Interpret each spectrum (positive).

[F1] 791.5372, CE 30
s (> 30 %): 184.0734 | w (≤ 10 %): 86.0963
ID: Best ion formula, uncertain: C43H78NNaO8P+. Likely class: Glycerophospholipids. What was isolated is the M+1 isotope of that ion. The spectrum may be mixed. tR 8.8 min.

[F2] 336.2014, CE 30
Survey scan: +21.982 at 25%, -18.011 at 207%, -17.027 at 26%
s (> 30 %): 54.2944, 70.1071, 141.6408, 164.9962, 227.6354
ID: Best ion formula, uncertain: C15H30NO7+. Another ion of the same compound would help confirm this. Some main peaks are unassigned, so the spectrum may be mixed. tR 8.8 min.

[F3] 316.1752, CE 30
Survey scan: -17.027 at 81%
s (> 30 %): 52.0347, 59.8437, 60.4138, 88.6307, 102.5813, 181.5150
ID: Best ion formula, uncertain: C15H26NO6+. A better scan would help confirm this. Some main peaks are unassigned, so the spectrum may be mixed. tR 8.8 min.

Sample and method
MS platform: Thermo Orbitrap ID-X Tribrid
This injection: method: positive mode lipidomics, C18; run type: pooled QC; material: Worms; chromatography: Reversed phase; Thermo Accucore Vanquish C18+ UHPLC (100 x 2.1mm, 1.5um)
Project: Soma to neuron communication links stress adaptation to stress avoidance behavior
